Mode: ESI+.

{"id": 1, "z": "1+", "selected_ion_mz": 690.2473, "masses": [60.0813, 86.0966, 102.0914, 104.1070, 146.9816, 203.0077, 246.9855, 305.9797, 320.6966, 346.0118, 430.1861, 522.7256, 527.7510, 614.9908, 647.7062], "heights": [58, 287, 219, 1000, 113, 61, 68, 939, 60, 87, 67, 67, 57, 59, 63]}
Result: Fragments with one fitting formula: 104.1070 C5H14NO+, 102.0914 C5H12NO+, 86.0966 C5H12N+, 60.0813 C3H10N+. Possible markers: 104.1070 (choline), 86.0966 (leucine or isoleucine immonium). It comes off at 358 s.

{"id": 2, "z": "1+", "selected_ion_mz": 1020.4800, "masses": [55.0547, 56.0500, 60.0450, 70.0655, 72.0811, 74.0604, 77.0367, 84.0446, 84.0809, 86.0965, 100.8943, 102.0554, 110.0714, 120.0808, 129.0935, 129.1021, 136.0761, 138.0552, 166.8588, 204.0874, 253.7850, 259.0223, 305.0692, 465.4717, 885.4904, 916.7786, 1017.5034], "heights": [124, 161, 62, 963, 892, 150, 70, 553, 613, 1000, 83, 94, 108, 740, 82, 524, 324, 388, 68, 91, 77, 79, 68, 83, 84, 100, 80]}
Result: Fragments with one fitting formula: 138.0552 C7H8NO2+, 136.0761 C8H10NO+, 120.0808 C8H10N+, 110.0714 C5H8N3+, 102.0554 C4H8NO2+, 86.0965 C5H12N+, 84.0809 C5H10N+, 84.0446 C4H6NO+, 74.0604 C3H8NO+, 72.0811 C4H10N+, 70.0655 C4H8N+, 60.0450 C2H6NO+, 56.0500 C3H6N+, 55.0547 C4H7+. Possible markers: 136.0761 (tyrosine immonium), 120.0808 (phenylalanine immonium), 86.0965 (leucine or isoleucine immonium). It comes off at 307 s.

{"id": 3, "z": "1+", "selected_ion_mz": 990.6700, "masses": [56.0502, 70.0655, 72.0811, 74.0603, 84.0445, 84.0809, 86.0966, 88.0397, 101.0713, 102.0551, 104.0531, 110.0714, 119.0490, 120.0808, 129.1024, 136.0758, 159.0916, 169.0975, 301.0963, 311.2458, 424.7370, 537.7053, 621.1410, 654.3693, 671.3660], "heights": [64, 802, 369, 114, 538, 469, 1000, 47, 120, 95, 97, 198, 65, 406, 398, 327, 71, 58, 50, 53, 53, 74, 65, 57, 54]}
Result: Fragments with one fitting formula: 169.0975 C8H13N2O2+, 159.0916 C10H11N2+, 136.0758 C8H10NO+, 129.1024 C6H13N2O+, 120.0808 C8H10N+, 110.0714 C5H8N3+, 102.0551 C4H8NO2+, 101.0713 C4H9N2O+, 86.0966 C5H12N+, 84.0809 C5H10N+, 84.0445 C4H6NO+, 74.0603 C3H8NO+, 72.0811 C4H10N+, 70.0655 C4H8N+, 56.0502 C3H6N+. Possible markers: 136.0758 (tyrosine immonium), 120.0808 (phenylalanine immonium), 110.0714 (histidine immonium). It comes off at 288 s.

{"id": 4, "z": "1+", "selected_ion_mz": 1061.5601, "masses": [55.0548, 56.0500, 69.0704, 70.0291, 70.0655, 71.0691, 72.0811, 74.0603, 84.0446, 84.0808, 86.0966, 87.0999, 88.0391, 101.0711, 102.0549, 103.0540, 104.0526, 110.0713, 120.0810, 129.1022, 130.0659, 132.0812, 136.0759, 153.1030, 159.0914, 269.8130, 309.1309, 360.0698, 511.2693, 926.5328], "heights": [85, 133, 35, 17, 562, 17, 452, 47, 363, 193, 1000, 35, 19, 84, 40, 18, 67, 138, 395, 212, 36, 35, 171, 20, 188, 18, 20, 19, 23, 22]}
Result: Fragments with one fitting formula: 159.0914 C10H11N2+, 136.0759 C8H10NO+, 129.1022 C6H13N2O+, 120.0810 C8H10N+, 110.0713 C5H8N3+, 101.0711 C4H9N2O+, 86.0966 C5H12N+, 84.0808 C5H10N+, 84.0446 C4H6NO+, 72.0811 C4H10N+, 70.0655 C4H8N+, 56.0500 C3H6N+, 55.0548 C4H7+. Possible markers: 159.0914 (tryptophan immonium), 136.0759 (tyrosine immonium), 120.0810 (phenylalanine immonium). It comes off at 293 s.

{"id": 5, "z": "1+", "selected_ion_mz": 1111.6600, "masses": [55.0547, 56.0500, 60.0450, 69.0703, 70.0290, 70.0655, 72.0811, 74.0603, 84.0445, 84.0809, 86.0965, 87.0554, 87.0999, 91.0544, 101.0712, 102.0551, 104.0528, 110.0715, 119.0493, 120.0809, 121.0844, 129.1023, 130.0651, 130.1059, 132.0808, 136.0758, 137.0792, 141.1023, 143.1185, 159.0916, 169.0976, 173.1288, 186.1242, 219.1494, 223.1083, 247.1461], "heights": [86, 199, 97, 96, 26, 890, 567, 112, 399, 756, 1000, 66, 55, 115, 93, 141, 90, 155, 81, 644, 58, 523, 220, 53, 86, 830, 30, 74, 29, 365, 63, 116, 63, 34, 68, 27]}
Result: Fragments with one fitting formula: 173.1288 C8H17N2O2+, 169.0976 C8H13N2O2+, 159.0916 C10H11N2+, 141.1023 C7H13N2O+, 136.0758 C8H10NO+, 132.0808 C9H10N+, 130.0651 C9H8N+, 129.1023 C6H13N2O+, 120.0809 C8H10N+, 110.0715 C5H8N3+, 102.0551 C4H8NO2+, 101.0712 C4H9N2O+, 91.0544 C7H7+, 87.0554 C3H7N2O+, 86.0965 C5H12N+, 84.0809 C5H10N+, 84.0445 C4H6NO+, 74.0603 C3H8NO+, 72.0811 C4H10N+, 70.0655 C4H8N+, 69.0703 C5H9+, 60.0450 C2H6NO+, 56.0500 C3H6N+, 55.0547 C4H7+. Possible markers: 159.0916 (tryptophan immonium), 136.0758 (tyrosine immonium), 130.0651 (indole methylene). It comes off at 283 s.

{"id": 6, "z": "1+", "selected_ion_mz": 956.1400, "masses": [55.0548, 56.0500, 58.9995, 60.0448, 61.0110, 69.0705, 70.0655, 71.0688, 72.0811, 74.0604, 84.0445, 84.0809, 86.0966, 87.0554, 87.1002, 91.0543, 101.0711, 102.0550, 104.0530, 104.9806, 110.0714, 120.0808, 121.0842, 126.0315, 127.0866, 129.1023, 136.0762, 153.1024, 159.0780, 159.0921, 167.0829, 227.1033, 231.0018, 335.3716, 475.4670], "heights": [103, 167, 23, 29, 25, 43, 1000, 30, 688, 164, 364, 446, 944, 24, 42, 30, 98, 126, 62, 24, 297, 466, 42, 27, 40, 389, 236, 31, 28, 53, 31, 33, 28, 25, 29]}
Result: Fragments with one fitting formula: 159.0921 C10H11N2+, 136.0762 C8H10NO+, 129.1023 C6H13N2O+, 120.0808 C8H10N+, 110.0714 C5H8N3+, 102.0550 C4H8NO2+, 101.0711 C4H9N2O+, 86.0966 C5H12N+, 84.0809 C5H10N+, 84.0445 C4H6NO+, 74.0604 C3H8NO+, 72.0811 C4H10N+, 70.0655 C4H8N+, 56.0500 C3H6N+, 55.0548 C4H7+. Possible markers: 136.0762 (tyrosine immonium), 120.0808 (phenylalanine immonium), 110.0714 (histidine immonium). It comes off at 297 s.

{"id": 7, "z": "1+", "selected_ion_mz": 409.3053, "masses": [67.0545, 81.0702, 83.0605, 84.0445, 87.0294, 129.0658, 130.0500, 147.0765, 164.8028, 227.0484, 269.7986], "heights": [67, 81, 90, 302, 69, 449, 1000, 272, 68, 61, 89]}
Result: A weak lead: FA 18:2 amide of glutamine, C23H40N2O4, [M+H]+. Confidence 0.53. It comes off at 387 s.
Peak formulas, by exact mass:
m/z 67.0545 C5H7+
m/z 81.0702 C6H9+
m/z 83.0605 C4H7N2+
m/z 84.0445 C4H6NO+
m/z 129.0658 C5H9N2O2+
m/z 130.0500 C5H8NO3+
m/z 147.0765 C5H11N2O3+

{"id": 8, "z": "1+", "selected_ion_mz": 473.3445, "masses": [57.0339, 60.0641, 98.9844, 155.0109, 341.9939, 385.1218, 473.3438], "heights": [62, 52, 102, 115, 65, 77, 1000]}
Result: Tentative composition C24H50NaO7+. Another ion of the same compound would help confirm this. It comes off at 421 s.

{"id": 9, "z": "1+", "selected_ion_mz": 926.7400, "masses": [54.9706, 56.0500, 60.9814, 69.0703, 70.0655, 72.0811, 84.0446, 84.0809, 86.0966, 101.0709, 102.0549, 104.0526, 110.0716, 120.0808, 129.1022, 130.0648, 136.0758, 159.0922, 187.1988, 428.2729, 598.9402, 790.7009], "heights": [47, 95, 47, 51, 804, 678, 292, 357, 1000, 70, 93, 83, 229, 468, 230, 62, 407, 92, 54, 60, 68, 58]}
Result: Fragments with one fitting formula: 159.0922 C10H11N2+, 136.0758 C8H10NO+, 130.0648 C9H8N+, 129.1022 C6H13N2O+, 120.0808 C8H10N+, 102.0549 C4H8NO2+, 101.0709 C4H9N2O+, 86.0966 C5H12N+, 84.0809 C5H10N+, 84.0446 C4H6NO+, 72.0811 C4H10N+, 70.0655 C4H8N+, 69.0703 C5H9+, 56.0500 C3H6N+. Possible markers: 136.0758 (tyrosine immonium), 120.0808 (phenylalanine immonium), 86.0966 (leucine or isoleucine immonium). It comes off at 334 s.

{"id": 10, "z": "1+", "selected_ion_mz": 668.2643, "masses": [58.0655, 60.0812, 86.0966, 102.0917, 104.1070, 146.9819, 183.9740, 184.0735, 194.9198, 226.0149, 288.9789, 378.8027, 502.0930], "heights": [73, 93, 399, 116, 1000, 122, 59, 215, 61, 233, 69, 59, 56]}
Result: Fragments with one fitting formula: 104.1070 C5H14NO+, 102.0917 C5H12NO+, 86.0966 C5H12N+, 60.0812 C3H10N+, 58.0655 C3H8N+. Possible markers: 104.1070 (choline). It comes off at 375 s.

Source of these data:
Species: Mus musculus
MS platform: Q Exactive
Preparation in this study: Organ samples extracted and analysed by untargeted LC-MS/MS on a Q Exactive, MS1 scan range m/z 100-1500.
Material: liver
Sex: female
Project: ABX 3D Mouse Plates 22-28
Keywords: 3DMouse
